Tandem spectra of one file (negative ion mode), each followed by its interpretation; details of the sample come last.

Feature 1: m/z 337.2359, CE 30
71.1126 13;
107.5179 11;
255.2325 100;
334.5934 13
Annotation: Best ion formula, uncertain: C18H34NaO4-. This ion alone may not settle the call. Confidence 0.89. Observed at 1362 s.
Fragment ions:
255.2325 C16H31O2- (C2H3NaO2 lost)

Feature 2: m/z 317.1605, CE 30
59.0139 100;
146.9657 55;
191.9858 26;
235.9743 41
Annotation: Best ion formula, uncertain: C15H25O7-. This scan alone may not settle the call. Much of the strong signal is not assigned to this ion. The spectrum may be mixed. Observed at 1363 s.

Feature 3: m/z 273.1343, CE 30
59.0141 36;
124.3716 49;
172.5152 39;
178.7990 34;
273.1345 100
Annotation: Best ion formula, uncertain: C13H21O6-. This scan alone may not settle the call. Observed at 1363 s.

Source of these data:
Sample origin: Caenorhabditis elegans
Acquired on: Thermo Orbitrap ID-X Tribrid
Medium: NGM plates with OP50, 51 mM NaCl
Material: whole worms (day 1 adults)
Method: negative mode lipidomics, C18
Genotype: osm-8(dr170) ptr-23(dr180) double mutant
Time: day 1 adult
This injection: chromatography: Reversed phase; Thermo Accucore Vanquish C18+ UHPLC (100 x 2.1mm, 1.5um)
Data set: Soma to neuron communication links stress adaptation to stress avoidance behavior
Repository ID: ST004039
